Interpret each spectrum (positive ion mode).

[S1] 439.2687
55.055/248 C4H7+
67.055/437 C5H7+
79.055/223 C6H7+
81.070/571 C6H9+
83.086/353 C6H11+
93.070/450 C7H9+
97.101/822 C7H13+
107.086/523 C8H11+
121.101/222 C9H13+
125.096/999 C8H13O+
149.133/332 C11H17+
189.112/615 C9H17O4+
227.128/296 C12H19O4+
439.271/806 C24H39O7+ (precursor)
Identity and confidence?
Ion formula probably C24H39O7+. Elutes at 263 s.

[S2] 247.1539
57.070/146 C4H9+ (loss of C8H14O5)
71.013/202 C3H3O2+ (loss of C9H20O3)
81.070/80 C6H9+ (loss of C6H14O5)
89.023/999 C3H5O3+ (loss of C9H18O2)
93.070/67 C7H9+ (loss of C5H14O5)
95.085/68 C7H11+ (loss of C5H12O5)
107.086/72 C8H11+ (loss of C4H12O5)
131.085/97 C10H11+ (loss of C2H12O5)
145.087/71 C7H13O3+ (loss of C5H10O2)
145.101/84 C11H13+ (loss of CH10O5)
147.117/69 C11H15+ (loss of CH8O5)
161.096/70 C11H13O+ (loss of CH10O4)
187.148/70
219.054/159
What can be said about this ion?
[M+H]+ of C12H22O5; best candidate, uncertain: dibutyl (s)-malate, CCCCOC(=O)CC(O)C(=O)OCCCC. Elutes at 263 s.
Structure candidates for C12H22O5 [M+H]+, most likely first: dibutyl (s)-malate, CCCCOC(=O)CC(O)C(=O)OCCCC: 53%; none of these: 47%

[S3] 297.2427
57.070/406 C4H9+
67.055/561 C5H7+
69.070/425 C5H9+
71.086/347 C5H11+
81.070/999 C6H9+
83.086/322 C6H11+
93.070/403 C7H9+
95.086/875 C7H11+
107.086/394 C8H11+ (loss of C10H22O3)
109.101/592 C8H13+ (loss of C10H20O3)
121.101/526 C9H13+ (loss of C9H20O3)
135.117/381 C10H15+ (loss of C8H18O3)
261.221/374 C18H29O+ (loss of 2 H2O)
279.232/911 C18H31O2+ (loss of H2O)
Which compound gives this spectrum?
Tentatively the lipid FA 18:1;O2 (C18H34O4, [M+H-H2O]+). Elutes at 263 s.

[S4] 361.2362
81.070/69 C6H9+
95.086/68 C7H11+
99.044/64 C5H7O2+
107.085/87 C8H11+
109.065/56 C7H9O+
121.101/56 C9H13+
123.080/54 C8H11O+
127.112/60 C8H15O+
133.102/63 C10H13+
147.117/66 C11H15+
149.096/57 C10H13O+
155.107/61 C9H15O2+
343.227/71 C22H31O3+ (loss of H2O)
361.236/999 C22H33O4+ (precursor)
What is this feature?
Ion formula probably C22H33O4+. A better scan would help confirm this. Elutes at 263 s.

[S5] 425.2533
71.050/900 C4H7O+
81.070/781 C6H9+
83.086/511 C6H11+
93.070/652 C7H9+
95.086/999 C7H11+
97.101/653 C7H13+
99.044/675 C5H7O2+
107.086/700 C8H11+
109.101/458 C8H13+
121.101/486 C9H13+
125.096/784 C8H13O+
135.117/484 C10H15+
189.112/593 C9H17O4+
425.247/990
Identity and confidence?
Ion formula probably C23H37O7+. This ion alone may not settle the call. Elutes at 264 s.

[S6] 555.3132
55.055/151 C4H7+
59.050/219 C3H7O+
67.055/146 C5H7+
83.086/192 C6H11+
95.086/150 C7H11+
97.101/370 C7H13+
107.085/269 C8H11+
109.101/173 C8H13+
123.080/142 C8H11O+
125.096/460 C8H13O+
189.112/303 C9H17O4+
227.128/231 C12H19O4+
395.205/153 C19H32NaO7+ (loss of C8H16O3)
555.314/999 C27H48NaO10+ (precursor)
What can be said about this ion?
Ion formula probably C27H48NaO10+. Elutes at 265 s.

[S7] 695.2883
67.055/321 C5H7+
79.054/385 C6H7+
91.054/339 C7H7+
95.049/338 C6H7O+
105.070/287 C8H9+
117.070/271 C9H9+
129.070/343 C10H9+
131.086/521 C10H11+
141.070/397 C11H9+
143.086/305 C11H11+
169.101/710 C13H13+
253.159/999 C18H21O+
635.266/332
695.288/627 C32H48NaO15+ (precursor)
Best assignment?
Likely formula C32H48O15 ([M+Na]+, ion C32H48NaO15+). This ion alone may not settle the call. Elutes at 266 s.

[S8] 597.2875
83.086/135 C6H11+
97.101/219 C7H13+
107.085/105 C8H11+
125.096/327 C8H13O+
183.063/183 C7H12NaO4+
189.112/139 C9H17O4+
197.079/126 C8H14NaO4+
211.094/456 C9H16NaO4+
227.128/325 C12H19O4+
353.229/118
409.183/478 C19H30NaO8+ (loss of C9H16O4)
423.199/150 C20H32NaO8+ (loss of C8H14O4)
437.212/242
597.286/999 C28H46NaO12+ (precursor)
Annotation?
Ion formula probably C28H46NaO12+. Elutes at 266 s.

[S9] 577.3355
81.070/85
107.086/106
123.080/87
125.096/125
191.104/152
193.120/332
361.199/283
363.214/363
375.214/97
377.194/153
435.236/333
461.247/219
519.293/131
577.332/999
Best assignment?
Fragments with one fitting formula: 125.096 C8H13O+, 123.080 C8H11O+, 107.086 C8H11+, 81.070 C6H9+. Ranked ion formulas (unconfirmed): C30H50NaO9+ (score 0.28, explains 90%). Elutes at 266 s.

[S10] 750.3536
91.054/228 C7H7+
93.070/210 C7H9+
95.049/905 C6H7O+
117.070/223 C9H9+
129.070/189 C10H9+
131.086/200 C10H11+
167.086/186 C13H11+
169.101/212 C13H13+
195.117/552 C15H15+
211.148/360 C16H19+
235.148/205 C18H19+
253.159/999 C18H21O+
313.180/685 C20H25O3+
373.201/184 C22H29O5+
What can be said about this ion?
Likely formula C34H52O17 ([M+NH4]+, ion C34H56NO17+). Elutes at 267 s.

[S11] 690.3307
67.055/181 C5H7+
91.054/148 C7H7+
93.070/135 C7H9+
95.049/364 C6H7O+
105.070/127 C8H9+
117.070/177 C9H9+
129.070/177 C10H9+
131.086/183 C10H11+
141.070/125 C11H9+
169.102/291 C13H13+
195.117/247 C15H15+
211.148/147 C16H19+
253.159/999 C18H21O+
313.180/432 C20H25O3+
What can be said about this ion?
Likely formula C32H48O15 ([M+NH4]+, ion C32H52NO15+). Elutes at 267 s.

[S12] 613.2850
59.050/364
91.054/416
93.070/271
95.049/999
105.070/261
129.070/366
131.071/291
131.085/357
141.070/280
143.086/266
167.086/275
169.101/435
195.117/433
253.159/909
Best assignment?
Ranked ion formulas (unconfirmed): C30H45O13+ (score 0.69, explains 100%). Top candidate: [M+H]+ of C30H44O13. If C30H45O13+: peaks explained: 253.159 C18H21O+, 195.117 C15H15+, 169.101 C13H13+, 167.086 C13H11+, 143.086 C11H11+, 141.070 C11H9+, 131.085 C10H11+, 131.071 C6H11O3+, 129.070 C10H9+, 105.070 C8H9+, 95.049 C6H7O+, 93.070 C7H9+, 91.054 C7H7+, 59.050 C3H7O+. Elutes at 268 s.

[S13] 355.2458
81.070/88 C6H9+
83.086/244 C6H11+
93.070/96 C7H9+
95.086/114 C7H11+
97.101/135 C7H13+
111.081/111 C7H11O+
125.096/165 C8H13O+
151.112/102 C10H15O+
175.097/139 C8H15O4+ (loss of C10H21NaO)
189.113/119 C9H17O4+ (loss of C9H19NaO)
263.201/195 C17H27O2+ (loss of CH9NaO3)
281.211/277 C17H29O3+ (loss of CH7NaO2)
295.133/108
355.246/999 C18H36NaO5+ (precursor)
Identity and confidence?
Ion formula probably C18H36NaO5+. This ion alone may not settle the call. Elutes at 268 s.

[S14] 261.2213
67.055/95 C5H7+ (loss of C13H22O)
69.070/141 C5H9+ (loss of C13H20O)
81.070/144 C6H9+ (loss of C12H20O)
93.070/113 C7H9+ (loss of C11H20O)
95.086/169 C7H11+ (loss of C11H18O)
107.086/112 C8H11+ (loss of C10H18O)
121.101/146 C9H13+ (loss of C9H16O)
135.117/112 C10H15+ (loss of C8H14O)
147.117/125 C11H15+ (loss of C7H14O)
149.133/96 C11H17+ (loss of C7H12O)
161.133/104 C12H17+ (loss of C6H12O)
163.112/323 C11H15O+ (loss of C7H14)
243.211/297 C18H27+ (loss of H2O)
261.222/999 C18H29O+ (precursor)
What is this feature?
Tentatively the lipid FA 18:3 (C18H30O2, [M+H-H2O]+). Elutes at 268 s.

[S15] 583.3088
83.086/112 C6H11+
97.101/128 C7H13+
123.042/110 C5H8NaO2+
125.096/179 C8H13O+
183.099/67 C8H16NaO3+
189.112/83 C9H17O4+
197.078/85 C8H14NaO4+
211.095/175 C9H16NaO4+
213.112/70 C11H17O4+
227.128/155 C12H19O4+
395.204/223 C19H32NaO7+ (loss of C9H16O4)
409.219/119 C20H34NaO7+ (loss of C8H14O4)
423.199/86 C20H32NaO8+ (loss of C8H16O3)
583.309/999 C28H48NaO11+ (precursor)
What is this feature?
Ion formula probably C28H48NaO11+. Elutes at 269 s.

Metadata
Sample origin: Homo sapiens
Acquired on: Q Exactive
Time: day 32
Clinical group: Staphylococcus aureus device infection
Method: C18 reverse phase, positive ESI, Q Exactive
Treatment: bacteriophage therapy with antibiotics
Material: saliva swab
Extract: methanol-water (4:1)
Title: Bacteriophage
Keywords: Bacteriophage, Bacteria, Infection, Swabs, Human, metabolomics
